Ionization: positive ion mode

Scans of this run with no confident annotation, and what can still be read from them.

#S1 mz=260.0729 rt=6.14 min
59.979 | 4
83.086 | 4
106.874 | 4
134.069 | 4
222.846 | 4
225.133 | 6
228.048 | 23 (C13H10NOS+ (CH4O lost))
237.909 | 7
245.051 | 97 (C13H11NO2S+•)
260.074 | 100 (C14H14NO2S+ precursor)
Assignment: Tentative composition C14H14NO2S+.

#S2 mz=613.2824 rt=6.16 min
126.022 | 38 (C2H8NO3S+)
199.148 | 8 (C15H19+)
208.064 | 14 (C7H14NO4S+)
209.132 | 16
227.143 | 15 (C16H19O+)
319.243 | 21
337.253 | 50
462.268 | 100 (C22H40NO9+ (C4H9NOS2 lost))
463.273 | 14
480.279 | 30 (C22H42NO10+ (C4H7NS2 lost))
481.282 | 10
498.287 | 14
516.297 | 4
Assignment: Tentatively 3-Sulfocholyltaurine, CC(CCC(=O)NCCS(=O)(=O)O)C1CCC2C3C(O)CC4CC(OS(=O)(=O)O)CCC4(C)C3CC(O)C12C or a related isomer (C26H45NO10S2, [M+NH4]+).
Chance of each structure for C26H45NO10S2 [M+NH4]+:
- 3-Sulfocholyltaurine, CC(CCC(=O)NCCS(=O)(=O)O)C1CCC2C3C(O)CC4CC(OS(=O)(=O)O)CCC4(C)C3CC(O)C12C (28%)
- CC(CCC(=O)NCCS(=O)(=O)O)C1CCC2C3C(OS(=O)(=O)O)CC4CC(O)CCC4(C)C3CC(O)C12C (14%)
- CC(CCC(=O)NCCS(=O)(=O)O)C1CCC2C3C(O)CC4CC(O)CCC4(C)C3CC(OS(=O)(=O)O)C12C (in silico) (3%)
- not listed (55%)

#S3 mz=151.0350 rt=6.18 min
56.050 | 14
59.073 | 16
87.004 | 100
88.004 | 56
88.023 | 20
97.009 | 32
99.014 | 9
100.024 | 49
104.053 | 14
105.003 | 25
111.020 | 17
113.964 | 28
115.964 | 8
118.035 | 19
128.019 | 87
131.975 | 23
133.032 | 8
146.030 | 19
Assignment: Likely magnesium adduct ion: MgC5H7N2O2+.

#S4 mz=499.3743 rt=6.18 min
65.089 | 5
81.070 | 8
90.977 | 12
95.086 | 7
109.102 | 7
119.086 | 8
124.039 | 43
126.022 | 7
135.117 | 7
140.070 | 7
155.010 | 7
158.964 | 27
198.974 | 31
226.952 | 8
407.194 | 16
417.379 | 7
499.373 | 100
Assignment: By mass alone: 135.117 C10H15+, 124.039 C6H6NO2+, 119.086 C9H11+, 109.102 C8H13+, 95.086 C7H11+, 81.070 C6H9+. No formula scored well. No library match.

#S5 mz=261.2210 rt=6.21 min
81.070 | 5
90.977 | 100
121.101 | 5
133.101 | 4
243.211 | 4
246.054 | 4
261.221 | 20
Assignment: The ion is C18H29O+. Another ion of the same compound would help confirm this. Some main peaks are unassigned, so the spectrum may be mixed.

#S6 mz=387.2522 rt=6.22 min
59.061 | 4
81.070 | 7 (C6H9+)
85.029 | 100 (C4H5O2+)
86.032 | 4
95.086 | 6 (C7H11+)
105.070 | 28 (C8H9+)
109.101 | 5 (C8H13+)
119.049 | 5 (C8H7O+)
126.022 | 9
137.060 | 17 (C8H9O2+)
139.075 | 5 (C8H11O2+)
149.096 | 7 (C10H13O+)
165.091 | 61 (C10H13O2+)
203.107 | 21 (C13H15O2+ (C11H20O2 lost))
205.123 | 9 (C13H17O2+ (C11H18O2 lost))
358.980 | 4
387.254 | 13 (C24H35O4+ precursor)
Assignment: Tentative composition C24H35O4+.
Chance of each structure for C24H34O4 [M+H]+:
- 9'-Carboxy-alpha-tocotrienol, CC(=CCCC1(C)CCc2c(C)c(O)c(C)c(C)c2O1)CCC=C(C)C(=O)O (27%)
- CC(C)=CCCC(C)=CCOC(=O)C1(C)CCc2c(C)c(O)c(C)c(C)c2O1 (5%)
- CC(=CCCC1(C)CCc2cc(O)cc(C)c2O1)CCC=C(C)CCC(=O)O (4%)
- not listed (64%)

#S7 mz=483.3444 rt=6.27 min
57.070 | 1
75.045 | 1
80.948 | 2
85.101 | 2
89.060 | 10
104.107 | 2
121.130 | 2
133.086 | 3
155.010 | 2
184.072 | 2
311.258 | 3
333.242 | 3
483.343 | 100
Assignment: By mass alone: 133.086 C6H13O3+, 104.107 C5H14NO+, 89.060 C4H9O2+, 85.101 C6H13+, 57.070 C4H9+. No formula scored well. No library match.

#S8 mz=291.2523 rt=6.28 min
57.070 | 28 (C4H9+)
71.086 | 29 (C5H11+)
85.101 | 28 (C6H13+)
89.060 | 100
107.071 | 8 (C4H11O3+ (C12H24O lost))
133.086 | 17
151.097 | 19 (C6H15O4+ (C10H20 lost))
Assignment: Tentatively 2-[2-(2-decoxyethoxy)ethoxy]ethanol, CCCCCCCCCCOCCOCCOCCO or a related isomer (C16H34O4, [M+H]+).
Chance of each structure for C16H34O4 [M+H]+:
- 2-[2-(2-decoxyethoxy)ethoxy]ethanol, CCCCCCCCCCOCCOCCOCCO (54%)
- 2-[2-(2-decan-2-yloxyethoxy)ethoxy]ethanol, CCCCCCCCC(C)OCCOCCOCCO (4%)
- not listed (42%)

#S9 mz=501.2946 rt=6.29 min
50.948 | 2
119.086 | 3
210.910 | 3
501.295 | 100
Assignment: The ion is C24H47NaO7P+. Another ion of the same compound would help confirm this.

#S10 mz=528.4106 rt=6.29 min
57.070 | 18 (C4H9+)
71.086 | 27 (C5H11+)
73.065 | 4 (C4H9O+)
85.101 | 26 (C6H13+)
89.060 | 100 (C4H9O2+)
133.086 | 50 (C6H13O3+)
177.113 | 14 (C8H17O4+)
229.216 | 4 (C14H29O2+)
Assignment: Likely CCCCCCCCCCOCCOCCOCCOCCOCCOCCOCCOCCO or a close isomer (C26H54O9, [M+NH4]+). Class: Organooxygen compounds.
Chance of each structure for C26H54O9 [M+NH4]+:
- CCCCCCCCCCOCCOCCOCCOCCOCCOCCOCCOCCO (71%)
- not listed (29%)

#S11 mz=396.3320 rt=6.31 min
57.070 | 19 (C4H9+)
71.086 | 23 (C5H11+)
73.065 | 4 (C4H9O+)
85.101 | 31 (C6H13+)
89.060 | 100 (C4H9O2+)
133.086 | 47 (C6H13O3+)
177.112 | 9 (C8H17O4+)
229.216 | 7
239.150 | 11 (C10H23O6+ (C10H23N lost))
379.306 | 22 (C20H43O6+ (NH3 lost))
Assignment: Tentatively 2-[2-[2-[2-(2-decoxyethoxy)ethoxy]ethoxy]ethoxy]ethanol, CCCCCCCCCCOCCOCCOCCOCCOCCO or a related isomer (C20H42O6, [M+NH4]+).
Chance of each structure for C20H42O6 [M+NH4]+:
- 2-[2-[2-[2-(2-decoxyethoxy)ethoxy]ethoxy]ethoxy]ethanol, CCCCCCCCCCOCCOCCOCCOCCOCCO (53%)
- CCCCC(C)CCCCOCCOCCOCCOCCOCCO (6%)
- CCCCCCC(C)CCOCCOCCOCCOCCOCCO (5%)
- CC(C)CCCCCCCOCCOCCOCCOCCOCCO (4%)
- CCCCCC(C)CCCOCCOCCOCCOCCOCCO (4%)
- not listed (28%)

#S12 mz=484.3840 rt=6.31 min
57.070 | 20 (C4H9+)
71.086 | 27 (C5H11+)
73.065 | 7 (C4H9O+)
85.101 | 24 (C6H13+)
89.060 | 100 (C4H9O2+)
133.086 | 58 (C6H13O3+)
177.112 | 14 (C8H17O4+)
313.273 | 7
467.358 | 11 (C24H51O8+ (NH3 lost))
Assignment: Tentatively CCCCCCCCCCOCCOCCOCCOCCOCCOCCOCCO or a related isomer (C24H50O8, [M+NH4]+). Class: Organooxygen compounds.
Chance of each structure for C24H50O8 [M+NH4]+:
- CCCCCCCCCCOCCOCCOCCOCCOCCOCCOCCO (67%)
- not listed (33%)

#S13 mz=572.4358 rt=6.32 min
57.070 | 11 (C4H9+)
59.049 | 6 (C3H7O+)
71.086 | 10 (C5H11+)
75.980 | 5
85.101 | 25 (C6H13+)
87.044 | 8 (C4H7O2+)
89.060 | 100 (C4H9O2+)
90.063 | 8
133.085 | 47 (C6H13O3+)
140.069 | 10
177.113 | 6 (C8H17O4+)
191.091 | 7 (C8H15O5+)
491.306 | 8
515.747 | 8
Assignment: Tentatively CCCCCCCCCCOCCOCCOCCOCCOCCOCCOCCOCCOCCO or a related isomer (C28H58O10, [M+NH4]+).
Chance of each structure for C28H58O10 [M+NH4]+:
- CCCCCCCCCCOCCOCCOCCOCCOCCOCCOCCOCCOCCO (51%)
- CC(C)CCCCCCCOCCOCCOCCOCCOCCOCCOCCOCCOCCO (4%)
- not listed (45%)

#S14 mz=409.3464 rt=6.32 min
81.070 | 38 (C6H9+)
95.086 | 57 (C7H11+)
107.086 | 32 (C8H11+)
109.101 | 60 (C8H13+)
119.086 | 32 (C9H11+)
121.101 | 35 (C9H13+)
161.132 | 28 (C12H17+)
175.148 | 31 (C13H19+)
177.164 | 37 (C13H21+)
187.148 | 25 (C14H19+)
189.164 | 29 (C14H21+)
201.164 | 38 (C15H21+)
203.181 | 35
215.180 | 35 (C16H23+ (C13H22O lost))
245.191 | 25 (C17H25O+ (C12H20 lost))
259.204 | 32
341.207 | 44
409.347 | 100 (C29H45O+ precursor)
Assignment: The ion is C29H45O+. This scan alone may not settle the call.

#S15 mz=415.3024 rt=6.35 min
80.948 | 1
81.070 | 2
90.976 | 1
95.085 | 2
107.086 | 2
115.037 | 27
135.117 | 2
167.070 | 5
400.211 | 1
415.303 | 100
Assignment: By mass alone: 135.117 C10H15+, 107.086 C8H11+, 95.085 C7H11+, 81.070 C6H9+. No formula scored well. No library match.

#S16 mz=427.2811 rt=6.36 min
81.070 | 9 (C6H9+)
95.085 | 14 (C7H11+)
97.065 | 11 (C6H9O+)
107.085 | 10 (C8H11+)
109.101 | 11 (C8H13+)
119.086 | 11 (C9H11+)
121.101 | 8 (C9H13+)
145.101 | 8 (C11H13+)
149.132 | 8 (C11H17+)
161.132 | 11 (C12H17+)
175.148 | 16 (C13H19+)
177.164 | 7 (C13H21+)
189.164 | 12 (C14H21+)
193.158 | 9 (C13H21O+)
201.163 | 10 (C15H21+)
205.159 | 17 (C14H21O+)
215.179 | 9 (C16H23+)
427.282 | 100 (C25H40NaO4+ precursor)
Assignment: Likely methyl (3alpha)-3-hydroxy-12-oxocholan-24-oate, COC(=O)CCC(C)C1CCC2C3CCC4CC(O)CCC4(C)C3CC(=O)C12C or a close isomer (C25H40O4, [M+Na]+). Another ion of the same compound would help confirm this.

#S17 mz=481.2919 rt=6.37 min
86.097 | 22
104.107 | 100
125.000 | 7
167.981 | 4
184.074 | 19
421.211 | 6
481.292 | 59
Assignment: By mass alone: 104.107 C5H14NO+, 86.097 C5H12N+. No formula scored well. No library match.

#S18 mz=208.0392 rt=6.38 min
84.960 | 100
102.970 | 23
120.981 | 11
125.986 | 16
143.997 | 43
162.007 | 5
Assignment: Likely calcium adduct ion: CaC7H10N3O2+.

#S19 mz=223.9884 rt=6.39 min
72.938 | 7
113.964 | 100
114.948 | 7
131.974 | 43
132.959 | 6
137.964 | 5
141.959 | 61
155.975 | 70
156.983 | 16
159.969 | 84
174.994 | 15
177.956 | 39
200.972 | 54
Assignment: Reads as inorganic or metal-containing ion.

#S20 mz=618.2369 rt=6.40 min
55.072 | 6
114.004 | 7
140.068 | 31 (C5H11NNaO2+)
148.004 | 100
333.741 | 7
395.257 | 15
484.249 | 25
502.260 | 9
520.271 | 15 (C26H43NNaO6S+ (H2O4S lost))
611.441 | 8
Assignment: Tentatively 3-Sulfocholyltaurine, CC(CCC(=O)NCCS(=O)(=O)O)C1CCC2C3C(O)CC4CC(OS(=O)(=O)O)CCC4(C)C3CC(O)C12C or a related isomer (C26H45NO10S2, [M+Na]+).
Chance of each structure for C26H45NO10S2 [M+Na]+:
- 3-Sulfocholyltaurine, CC(CCC(=O)NCCS(=O)(=O)O)C1CCC2C3C(O)CC4CC(OS(=O)(=O)O)CCC4(C)C3CC(O)C12C (13%)
- CC(CCC(=O)NCCS(=O)(=O)O)C1CCC2C3C(OS(=O)(=O)O)CC4CC(O)CCC4(C)C3CC(O)C12C (9%)
- CC(CCC(=O)NCCS(=O)(=O)O)C1CCC2C3C(OS(=O)(=O)O)C(O)C4CC(O)CCC4(C)C3CCC12C (7%)
- not listed (71%)

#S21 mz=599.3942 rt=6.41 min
95.086 | 28 (C7H11+)
107.086 | 21 (C8H11+)
119.086 | 25 (C9H11+)
121.101 | 18 (C9H13+)
127.039 | 100 (C6H7O3+)
140.068 | 19
145.101 | 20 (C11H13+)
159.117 | 20 (C12H15+)
161.133 | 28 (C12H17+)
173.132 | 30 (C13H17+)
175.148 | 26 (C13H19+)
177.128 | 21 (C12H17O+)
189.164 | 24 (C14H21+)
201.164 | 18 (C15H21+)
203.143 | 29 (C14H19O+)
203.179 | 18 (C15H23+)
231.175 | 19 (C16H23O+)
437.342 | 20 (C30H45O2+ (C6H10O5 lost))
Assignment: C36H55O7+; most likely C36H54O7 as [M+H]+. No structure assigned.

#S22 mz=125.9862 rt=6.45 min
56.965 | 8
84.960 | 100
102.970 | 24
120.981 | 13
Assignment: Likely calcium adduct ion: CaC3H4NO2+.

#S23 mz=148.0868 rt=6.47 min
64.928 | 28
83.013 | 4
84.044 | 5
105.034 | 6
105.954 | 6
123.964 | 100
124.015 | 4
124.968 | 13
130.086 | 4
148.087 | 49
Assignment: Tentative composition C8H10N3+. This scan alone may not settle the call. Some main peaks are unassigned, so the spectrum may be mixed.

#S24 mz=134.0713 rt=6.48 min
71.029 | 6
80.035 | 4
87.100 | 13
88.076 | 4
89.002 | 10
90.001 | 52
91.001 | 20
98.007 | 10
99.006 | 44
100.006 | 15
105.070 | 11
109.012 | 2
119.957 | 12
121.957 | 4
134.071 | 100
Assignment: The ion is C7H8N3+. This scan alone may not settle the call. Some main peaks are unassigned, so the spectrum may be mixed.

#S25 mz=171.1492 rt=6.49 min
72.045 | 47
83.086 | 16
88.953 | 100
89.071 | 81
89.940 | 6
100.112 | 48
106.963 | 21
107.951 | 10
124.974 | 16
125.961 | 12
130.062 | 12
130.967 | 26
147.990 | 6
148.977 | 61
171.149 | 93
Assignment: C9H19N2O+; most likely C9H18N2O as [M+H]+. No structure assigned.
